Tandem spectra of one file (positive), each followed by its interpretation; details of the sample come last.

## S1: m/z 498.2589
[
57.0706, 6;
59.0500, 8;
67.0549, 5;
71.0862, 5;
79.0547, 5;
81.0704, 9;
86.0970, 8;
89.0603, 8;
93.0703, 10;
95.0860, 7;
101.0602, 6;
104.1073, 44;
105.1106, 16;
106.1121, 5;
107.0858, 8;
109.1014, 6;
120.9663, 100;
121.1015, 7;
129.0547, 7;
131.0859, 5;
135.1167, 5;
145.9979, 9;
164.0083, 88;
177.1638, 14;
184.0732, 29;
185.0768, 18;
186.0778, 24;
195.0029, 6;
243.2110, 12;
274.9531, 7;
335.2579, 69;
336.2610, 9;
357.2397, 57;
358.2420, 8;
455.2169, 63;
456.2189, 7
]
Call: Composition C23H42NNaO7P+; not identified further. Observed at 18.2 min.

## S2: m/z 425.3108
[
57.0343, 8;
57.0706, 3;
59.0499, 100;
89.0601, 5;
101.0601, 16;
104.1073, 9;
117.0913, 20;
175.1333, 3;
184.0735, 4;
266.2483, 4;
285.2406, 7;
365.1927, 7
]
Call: Likely PPG (7), CC(O)COC(C)COC(C)COC(C)COC(C)COC(C)COC(C)CO (C21H44O8, [M+H]+). Likely class: Organooxygen compounds. Observed at 18.3 min.
Annotated peaks: m/z 57.0343 C3H5O+; m/z 59.0499 C3H7O+; m/z 89.0601 C4H9O2+; m/z 101.0601 C5H9O2+; m/z 117.0913 C6H13O2+
Chance of each structure for C21H44O8 [M+H]+: PPG (7), CC(O)COC(C)COC(C)COC(C)COC(C)COC(C)COC(C)CO (0.70); other (0.30)

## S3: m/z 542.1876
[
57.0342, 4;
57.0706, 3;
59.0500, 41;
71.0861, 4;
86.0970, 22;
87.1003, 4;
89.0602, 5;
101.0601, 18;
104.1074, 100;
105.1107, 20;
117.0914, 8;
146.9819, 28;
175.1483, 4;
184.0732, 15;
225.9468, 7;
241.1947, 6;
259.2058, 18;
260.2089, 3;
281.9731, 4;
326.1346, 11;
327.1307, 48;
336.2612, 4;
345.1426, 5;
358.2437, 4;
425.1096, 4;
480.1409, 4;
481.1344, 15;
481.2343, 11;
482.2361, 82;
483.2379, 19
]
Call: Small ions: 117.0914 C6H13O2+, 104.1074 C5H14NO+, 101.0601 C5H9O2+, 86.0970 C5H12N+. Observed at 18.2 min.

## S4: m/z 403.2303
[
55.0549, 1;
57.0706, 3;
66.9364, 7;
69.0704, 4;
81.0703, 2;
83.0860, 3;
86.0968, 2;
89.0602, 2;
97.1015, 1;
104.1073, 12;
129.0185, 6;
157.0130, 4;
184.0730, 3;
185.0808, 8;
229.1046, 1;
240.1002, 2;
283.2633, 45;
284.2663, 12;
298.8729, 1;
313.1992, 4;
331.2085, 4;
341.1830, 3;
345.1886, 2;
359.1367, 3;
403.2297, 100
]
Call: Small ions: 129.0185 C5H5O4+, 104.1073 C5H14NO+, 83.0860 C6H11+, 69.0704 C5H9+. Observed at 18.2 min.

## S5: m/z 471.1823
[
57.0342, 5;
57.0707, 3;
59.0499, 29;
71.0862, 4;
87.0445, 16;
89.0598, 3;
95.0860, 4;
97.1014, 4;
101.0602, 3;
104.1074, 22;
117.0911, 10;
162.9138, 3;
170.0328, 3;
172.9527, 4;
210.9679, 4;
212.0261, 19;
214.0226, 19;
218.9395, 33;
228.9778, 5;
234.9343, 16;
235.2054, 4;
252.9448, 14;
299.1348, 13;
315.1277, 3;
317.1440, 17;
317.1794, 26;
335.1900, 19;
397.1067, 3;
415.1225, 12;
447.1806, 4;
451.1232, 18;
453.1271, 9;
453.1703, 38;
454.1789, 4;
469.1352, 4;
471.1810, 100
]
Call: Small ions: 117.0911 C6H13O2+, 104.1074 C5H14NO+, 101.0602 C5H9O2+, 97.1014 C7H13+, 95.0860 C7H11+, 89.0598 C4H9O2+, 87.0445 C4H7O2+, 71.0862 C5H11+. Observed at 18.2 min.

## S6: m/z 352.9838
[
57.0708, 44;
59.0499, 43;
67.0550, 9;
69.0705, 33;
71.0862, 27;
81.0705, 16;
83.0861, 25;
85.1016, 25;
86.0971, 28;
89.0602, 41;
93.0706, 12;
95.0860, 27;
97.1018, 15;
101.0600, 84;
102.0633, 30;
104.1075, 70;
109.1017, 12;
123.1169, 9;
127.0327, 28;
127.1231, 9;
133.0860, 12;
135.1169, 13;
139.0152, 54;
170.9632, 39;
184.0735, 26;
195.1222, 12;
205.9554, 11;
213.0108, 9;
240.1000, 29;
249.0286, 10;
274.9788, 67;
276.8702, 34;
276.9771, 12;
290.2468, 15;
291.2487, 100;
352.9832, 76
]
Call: Small ions: 135.1169 C10H15+, 133.0860 C6H13O3+, 127.1231 C7H15N2+, 123.1169 C9H15+, 109.1017 C8H13+, 104.1075 C5H14NO+, 101.0600 C5H9O2+, 97.1018 C7H13+, 95.0860 C7H11+, 93.0706 C7H9+, 89.0602 C4H9O2+, 86.0971 C5H12N+, 85.1016 C6H13+, 83.0861 C6H11+, 81.0705 C6H9+, 71.0862 C5H11+, 69.0705 C5H9+. Observed at 18.2 min.

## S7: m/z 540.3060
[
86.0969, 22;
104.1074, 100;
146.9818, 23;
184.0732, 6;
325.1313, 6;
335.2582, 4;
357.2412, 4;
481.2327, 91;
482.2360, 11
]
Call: Likely formula C26H48NO7P ([M+Na]+, ion C26H48NNaO7P+). Likely class: Glycerophospholipids. Observed at 18.2 min.
Annotated peaks: m/z 86.0969 C5H12N+; m/z 104.1074 C5H14NO+; m/z 146.9818 C2H5NaO4P+; m/z 335.2582 C21H35O3+; m/z 481.2327 C23H39NaO7P+

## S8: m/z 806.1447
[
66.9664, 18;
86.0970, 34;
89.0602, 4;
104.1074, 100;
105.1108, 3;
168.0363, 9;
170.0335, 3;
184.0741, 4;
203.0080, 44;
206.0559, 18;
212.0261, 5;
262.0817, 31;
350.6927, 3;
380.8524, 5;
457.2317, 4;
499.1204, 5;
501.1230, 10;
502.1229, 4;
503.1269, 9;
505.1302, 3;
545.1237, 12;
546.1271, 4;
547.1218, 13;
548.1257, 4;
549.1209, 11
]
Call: Small ions: 104.1074 C5H14NO+, 86.0970 C5H12N+. Observed at 18.2 min.

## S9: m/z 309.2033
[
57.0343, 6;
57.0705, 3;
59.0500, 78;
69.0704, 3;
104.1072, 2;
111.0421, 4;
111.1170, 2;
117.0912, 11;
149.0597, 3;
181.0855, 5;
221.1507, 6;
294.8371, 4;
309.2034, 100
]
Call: [M+Na]+ of C16H30O4; best candidate, uncertain: 2,2,4-Trimethyl-1,3-pentadienol diisobutyrate, CC(C)C(=O)OCC(C)(C)C(OC(=O)C(C)C)C(C)C. Observed at 18.2 min.
Annotated peaks: m/z 57.0343 C3H5O+; m/z 59.0500 C3H7O+; m/z 111.0421 C4H8NaO2+; m/z 117.0912 C6H13O2+; m/z 309.2034 C16H30NaO4+ precursor
Chance of each structure for C16H30O4 [M+Na]+: 2,2,4-Trimethyl-1,3-pentadienol diisobutyrate, CC(C)C(=O)OCC(C)(C)C(OC(=O)C(C)C)C(C)C (0.52); other (0.48)

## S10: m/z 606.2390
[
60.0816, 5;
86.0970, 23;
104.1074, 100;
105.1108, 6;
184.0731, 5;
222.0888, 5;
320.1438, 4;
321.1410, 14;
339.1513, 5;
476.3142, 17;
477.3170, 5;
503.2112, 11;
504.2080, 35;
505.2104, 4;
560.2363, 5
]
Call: Small ions: 104.1074 C5H14NO+, 86.0970 C5H12N+. Observed at 18.2 min.

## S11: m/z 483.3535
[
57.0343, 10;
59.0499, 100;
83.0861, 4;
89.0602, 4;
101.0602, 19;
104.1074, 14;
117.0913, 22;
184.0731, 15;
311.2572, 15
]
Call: Likely formula C24H50O9 ([M+H]+, ion C24H51O9+). Likely class: Organooxygen compounds. Observed at 18.2 min.
Annotated peaks: m/z 57.0343 C3H5O+; m/z 59.0499 C3H7O+; m/z 89.0602 C4H9O2+; m/z 101.0602 C5H9O2+; m/z 117.0913 C6H13O2+; m/z 184.0731 C9H12O4+•
Chance of each structure for C24H50O9 [M+H]+: PPG (8), CC(O)COC(C)COC(C)COC(C)COC(C)COC(C)COC(C)COC(C)CO (0.30); CC(O)COC(C)COC(C)COC(C)COCC(C)OCC(C)OCC(C)OCC(C)O (0.09); other (0.61)

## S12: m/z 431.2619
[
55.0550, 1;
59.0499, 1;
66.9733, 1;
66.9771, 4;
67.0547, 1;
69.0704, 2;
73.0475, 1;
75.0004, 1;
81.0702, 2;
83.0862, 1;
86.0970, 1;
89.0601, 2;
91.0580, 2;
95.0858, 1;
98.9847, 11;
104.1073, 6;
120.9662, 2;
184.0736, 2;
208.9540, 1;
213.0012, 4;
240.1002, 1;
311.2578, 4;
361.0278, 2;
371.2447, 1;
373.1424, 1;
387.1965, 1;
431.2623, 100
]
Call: Composition C20H40NaO8+; not identified further. Another ion of the same compound would help confirm this. Observed at 18.2 min.

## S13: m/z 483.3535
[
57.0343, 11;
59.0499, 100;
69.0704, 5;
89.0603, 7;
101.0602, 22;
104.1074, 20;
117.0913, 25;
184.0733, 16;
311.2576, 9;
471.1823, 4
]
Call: Likely formula C24H50O9 ([M+H]+, ion C24H51O9+). Likely class: Organooxygen compounds. Observed at 18.3 min.
Annotated peaks: m/z 57.0343 C3H5O+; m/z 59.0499 C3H7O+; m/z 69.0704 C5H9+; m/z 89.0603 C4H9O2+; m/z 101.0602 C5H9O2+; m/z 117.0913 C6H13O2+; m/z 184.0733 C9H12O4+•
Chance of each structure for C24H50O9 [M+H]+: PPG (8), CC(O)COC(C)COC(C)COC(C)COC(C)COC(C)COC(C)COC(C)CO (0.30); CC(O)COC(C)COC(C)COC(C)COCC(C)OCC(C)OCC(C)OCC(C)O (0.09); other (0.61)

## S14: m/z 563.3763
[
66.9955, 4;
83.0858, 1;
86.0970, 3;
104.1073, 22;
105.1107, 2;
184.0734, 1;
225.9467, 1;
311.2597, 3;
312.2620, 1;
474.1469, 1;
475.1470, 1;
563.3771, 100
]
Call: Small ions: 104.1073 C5H14NO+, 86.0970 C5H12N+. Observed at 18.2 min.

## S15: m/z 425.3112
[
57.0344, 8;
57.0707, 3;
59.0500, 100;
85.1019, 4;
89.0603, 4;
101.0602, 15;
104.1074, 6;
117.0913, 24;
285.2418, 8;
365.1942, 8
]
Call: Likely PPG (7), CC(O)COC(C)COC(C)COC(C)COC(C)COC(C)COC(C)CO (C21H44O8, [M+H]+). Likely class: Organooxygen compounds. Observed at 18.2 min.
Annotated peaks: m/z 57.0344 C3H5O+; m/z 59.0500 C3H7O+; m/z 101.0602 C5H9O2+; m/z 117.0913 C6H13O2+
Chance of each structure for C21H44O8 [M+H]+: PPG (7), CC(O)COC(C)COC(C)COC(C)COC(C)COC(C)COC(C)CO (0.71); other (0.29)

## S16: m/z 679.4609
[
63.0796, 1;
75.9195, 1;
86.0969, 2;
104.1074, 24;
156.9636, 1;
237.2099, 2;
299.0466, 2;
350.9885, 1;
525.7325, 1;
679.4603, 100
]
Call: Tentative composition C33H68NaO12+. Another ion of the same compound would help confirm this. Observed at 18.2 min.

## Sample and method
Species: Bathymodiolus gladius
Mass spectrometer: Q Exactive
Study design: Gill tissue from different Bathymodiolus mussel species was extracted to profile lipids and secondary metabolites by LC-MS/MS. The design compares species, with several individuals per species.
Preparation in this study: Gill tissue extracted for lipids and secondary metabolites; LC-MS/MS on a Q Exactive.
Run details: material: gill tissue
Data set: Bathymodiolus comp
Accession: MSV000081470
